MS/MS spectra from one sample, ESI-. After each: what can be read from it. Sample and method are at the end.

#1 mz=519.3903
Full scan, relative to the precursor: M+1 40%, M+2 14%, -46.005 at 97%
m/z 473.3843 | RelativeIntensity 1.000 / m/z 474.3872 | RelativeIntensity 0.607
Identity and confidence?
Ion formula probably C28H55O8-. (p = 0.72). Eluted at 554 s.
Annotated peaks: 473.3843 C27H53O6- (CH2O2 lost)

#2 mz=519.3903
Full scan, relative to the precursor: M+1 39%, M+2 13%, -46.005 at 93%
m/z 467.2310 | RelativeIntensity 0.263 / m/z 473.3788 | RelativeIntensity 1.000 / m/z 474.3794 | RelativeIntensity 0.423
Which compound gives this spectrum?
Ion formula probably C28H55O8-. This scan alone may not settle the call. Eluted at 556 s.

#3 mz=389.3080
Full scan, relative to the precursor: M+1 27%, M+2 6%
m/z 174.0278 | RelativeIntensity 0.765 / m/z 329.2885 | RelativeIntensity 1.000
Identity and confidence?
Ion formula C25H41O3-; adduct and structure open. This scan alone may not settle the call. Some main peaks are unassigned, so the spectrum may be mixed. Eluted at 554 s.

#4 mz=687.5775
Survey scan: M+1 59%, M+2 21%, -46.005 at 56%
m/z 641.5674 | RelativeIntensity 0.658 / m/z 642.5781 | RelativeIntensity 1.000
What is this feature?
Ion formula probably C40H79O8-. This scan alone may not settle the call. (p = 0.82). Eluted at 540 s.

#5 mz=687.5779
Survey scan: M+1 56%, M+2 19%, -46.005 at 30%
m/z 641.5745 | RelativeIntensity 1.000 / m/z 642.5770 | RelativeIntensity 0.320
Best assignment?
Likely inorganic or metal-containing ion. (p = 0.80). Eluted at 554 s.

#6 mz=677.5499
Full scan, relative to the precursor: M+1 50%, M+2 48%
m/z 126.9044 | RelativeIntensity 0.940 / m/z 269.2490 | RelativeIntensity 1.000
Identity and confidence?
Likely inorganic or metal-containing ion. This scan alone may not settle the call. (p = 0.78). Eluted at 558 s.

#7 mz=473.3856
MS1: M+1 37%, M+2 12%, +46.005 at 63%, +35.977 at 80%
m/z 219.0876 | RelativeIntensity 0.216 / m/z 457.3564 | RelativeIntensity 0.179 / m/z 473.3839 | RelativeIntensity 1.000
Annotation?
Ion formula probably C27H53O6-. This ion alone may not settle the call. (p = 0.83). Eluted at 538 s.
Annotated peaks: 219.0876 C9H15O6-; 473.3839 C27H53O6- (precursor)

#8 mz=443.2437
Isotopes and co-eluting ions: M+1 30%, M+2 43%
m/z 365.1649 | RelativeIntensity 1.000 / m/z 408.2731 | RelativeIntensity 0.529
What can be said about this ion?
Ion formula C26H35O6-; adduct and structure open. This scan alone may not settle the call. Some main peaks are unassigned, so the spectrum may be mixed. Eluted at 542 s.

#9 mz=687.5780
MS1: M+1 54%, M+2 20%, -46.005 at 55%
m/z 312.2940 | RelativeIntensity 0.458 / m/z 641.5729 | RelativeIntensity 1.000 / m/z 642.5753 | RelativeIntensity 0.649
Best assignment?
Ion formula probably C40H79O8-. This scan alone may not settle the call. Eluted at 543 s.

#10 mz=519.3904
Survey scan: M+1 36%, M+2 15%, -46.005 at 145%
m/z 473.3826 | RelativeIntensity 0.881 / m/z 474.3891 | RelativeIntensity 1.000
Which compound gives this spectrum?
Ion formula C28H55O8-; adduct and structure open. This scan alone may not settle the call. Eluted at 540 s.

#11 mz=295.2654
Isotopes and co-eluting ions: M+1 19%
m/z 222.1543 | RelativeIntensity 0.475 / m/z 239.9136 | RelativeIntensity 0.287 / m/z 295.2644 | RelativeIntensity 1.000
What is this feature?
Ion formula C19H35O2-; adduct and structure open. This scan alone may not settle the call. Eluted at 550 s.

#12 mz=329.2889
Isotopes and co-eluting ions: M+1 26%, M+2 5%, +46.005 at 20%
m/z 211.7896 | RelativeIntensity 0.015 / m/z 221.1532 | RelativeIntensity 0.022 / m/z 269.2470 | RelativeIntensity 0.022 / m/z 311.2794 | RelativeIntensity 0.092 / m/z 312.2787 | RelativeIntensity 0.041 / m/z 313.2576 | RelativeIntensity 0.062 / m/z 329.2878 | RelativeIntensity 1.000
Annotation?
Ion formula probably C20H41OS-. This scan alone may not settle the call. Eluted at 537 s.

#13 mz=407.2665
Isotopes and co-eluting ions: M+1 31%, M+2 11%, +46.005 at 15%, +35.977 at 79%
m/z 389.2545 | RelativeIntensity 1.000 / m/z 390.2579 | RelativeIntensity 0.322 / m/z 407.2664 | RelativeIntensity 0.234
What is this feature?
Ion formula C20H39O8-; adduct and structure open. This scan alone may not settle the call. (p = 0.91). Eluted at 547 s.
Annotated peaks: 389.2545 C20H37O7- (H2O lost); 407.2664 C20H39O8- (precursor)

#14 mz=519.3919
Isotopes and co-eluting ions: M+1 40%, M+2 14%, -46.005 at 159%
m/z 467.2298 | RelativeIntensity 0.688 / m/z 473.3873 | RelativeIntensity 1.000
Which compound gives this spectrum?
Ion formula C28H55O8-; adduct and structure open. This scan alone may not settle the call. Eluted at 538 s.

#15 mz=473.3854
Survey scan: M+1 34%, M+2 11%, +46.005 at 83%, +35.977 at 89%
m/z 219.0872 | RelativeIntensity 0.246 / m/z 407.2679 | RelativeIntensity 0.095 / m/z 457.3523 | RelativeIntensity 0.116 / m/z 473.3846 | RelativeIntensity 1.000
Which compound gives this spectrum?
Ion formula probably C27H53O6-. This ion alone may not settle the call. (p = 0.89). Eluted at 547 s.
Annotated peaks: 219.0872 C9H15O6-; 457.3523 C26H49O6- (CH4 lost); 473.3846 C27H53O6- (precursor)

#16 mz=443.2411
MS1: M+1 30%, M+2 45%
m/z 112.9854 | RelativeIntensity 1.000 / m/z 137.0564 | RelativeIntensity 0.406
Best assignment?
Ion formula probably C20H40ClO8-. This ion alone may not settle the call. Some main peaks are unassigned, so the spectrum may be mixed. Eluted at 540 s.

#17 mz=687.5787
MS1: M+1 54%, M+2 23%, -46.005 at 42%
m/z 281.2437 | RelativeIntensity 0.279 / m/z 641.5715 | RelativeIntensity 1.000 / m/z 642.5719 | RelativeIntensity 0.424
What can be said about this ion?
Ion formula probably C40H79O8-. This scan alone may not settle the call. (p = 0.89). Eluted at 549 s.
Annotated peaks: 641.5715 C39H77O6- (CH2O2 lost)

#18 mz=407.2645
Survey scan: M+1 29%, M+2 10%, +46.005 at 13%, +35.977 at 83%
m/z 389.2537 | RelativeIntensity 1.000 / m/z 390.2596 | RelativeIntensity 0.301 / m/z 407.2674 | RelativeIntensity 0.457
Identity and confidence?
Ion formula C20H39O8-; adduct and structure open. This scan alone may not settle the call. (p = 0.91). Eluted at 540 s.
Annotated peaks: 389.2537 C20H37O7- (H2O lost); 407.2674 C20H39O8- (precursor)

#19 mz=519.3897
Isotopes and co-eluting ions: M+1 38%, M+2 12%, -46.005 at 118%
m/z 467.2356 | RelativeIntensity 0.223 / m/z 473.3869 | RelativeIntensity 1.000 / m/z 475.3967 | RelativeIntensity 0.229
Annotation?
Ion formula probably C28H55O8-. (p = 0.87). Eluted at 551 s.
Annotated peaks: 473.3869 C27H53O6- (CH2O2 lost)

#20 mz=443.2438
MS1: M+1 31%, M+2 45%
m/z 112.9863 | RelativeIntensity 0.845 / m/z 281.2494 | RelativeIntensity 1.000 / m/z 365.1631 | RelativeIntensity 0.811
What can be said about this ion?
Ion formula C26H35O6-; adduct and structure open. This scan alone may not settle the call. Some main peaks are unassigned, so the spectrum may be mixed. Eluted at 549 s.

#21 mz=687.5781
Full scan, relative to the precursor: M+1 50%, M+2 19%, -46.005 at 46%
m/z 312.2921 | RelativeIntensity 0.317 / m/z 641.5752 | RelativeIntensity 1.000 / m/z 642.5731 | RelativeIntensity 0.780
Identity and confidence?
Ion formula probably C40H79O8-. This scan alone may not settle the call. Some main peaks are unassigned, so the spectrum may be mixed. Eluted at 545 s.

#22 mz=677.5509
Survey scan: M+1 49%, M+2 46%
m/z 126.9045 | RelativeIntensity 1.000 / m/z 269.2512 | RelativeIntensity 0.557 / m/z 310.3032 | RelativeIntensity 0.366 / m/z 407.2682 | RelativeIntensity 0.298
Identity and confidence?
Likely inorganic or metal-containing ion. This scan alone may not settle the call. (p = 0.78). Eluted at 556 s.

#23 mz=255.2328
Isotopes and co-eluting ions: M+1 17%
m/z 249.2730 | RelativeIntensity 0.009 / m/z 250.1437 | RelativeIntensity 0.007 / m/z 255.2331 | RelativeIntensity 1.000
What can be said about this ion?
Ion formula probably C16H31O2-. May be an in-source fragment. Eluted at 540 s.

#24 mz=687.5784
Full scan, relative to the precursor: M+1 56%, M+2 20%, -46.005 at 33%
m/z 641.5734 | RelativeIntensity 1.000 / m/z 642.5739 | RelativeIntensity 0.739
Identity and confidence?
Likely inorganic or metal-containing ion. (p = 0.80). Eluted at 556 s.

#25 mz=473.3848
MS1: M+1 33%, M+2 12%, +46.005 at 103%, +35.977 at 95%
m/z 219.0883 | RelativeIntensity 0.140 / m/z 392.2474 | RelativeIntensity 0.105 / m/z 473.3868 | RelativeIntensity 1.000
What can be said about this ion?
Ion formula probably C27H53O6-. This ion alone may not settle the call. (p = 0.82). Eluted at 555 s.
Annotated peaks: 219.0883 C9H15O6-; 473.3868 C27H53O6- (precursor)

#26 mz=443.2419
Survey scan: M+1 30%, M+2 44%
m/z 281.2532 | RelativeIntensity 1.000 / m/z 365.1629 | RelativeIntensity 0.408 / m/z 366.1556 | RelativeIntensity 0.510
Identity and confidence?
Ion formula probably C20H40ClO8-. This ion alone may not settle the call. Eluted at 551 s.

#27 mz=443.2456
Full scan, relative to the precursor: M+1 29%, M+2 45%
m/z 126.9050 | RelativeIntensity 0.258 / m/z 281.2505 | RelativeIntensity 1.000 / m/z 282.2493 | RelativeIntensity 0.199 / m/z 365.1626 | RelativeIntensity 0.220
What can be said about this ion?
Ion formula C26H35O6-; adduct and structure open. This scan alone may not settle the call. Eluted at 547 s.

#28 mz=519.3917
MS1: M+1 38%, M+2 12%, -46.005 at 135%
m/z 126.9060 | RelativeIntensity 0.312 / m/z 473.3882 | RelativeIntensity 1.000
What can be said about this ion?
Ion formula C28H55O8-; adduct and structure open. This scan alone may not settle the call. Eluted at 544 s.

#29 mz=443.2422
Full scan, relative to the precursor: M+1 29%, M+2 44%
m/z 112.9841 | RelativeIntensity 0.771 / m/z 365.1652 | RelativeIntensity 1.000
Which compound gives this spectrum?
Ion formula C26H35O6-; adduct and structure open. This scan alone may not settle the call. Some main peaks are unassigned, so the spectrum may be mixed. Eluted at 543 s.

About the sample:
MS platform: Bruker timsTOF
Study design: Seasonal survey of the red alga Asparagopsis taxiformis at Mediterranean sites, linking metabolite profiles to season and seawater temperature. Extracts of gametophytes were separated into crude and vacuum liquid chromatography fractions and profiled by LC-MS/MS.
Run type: blank
Study: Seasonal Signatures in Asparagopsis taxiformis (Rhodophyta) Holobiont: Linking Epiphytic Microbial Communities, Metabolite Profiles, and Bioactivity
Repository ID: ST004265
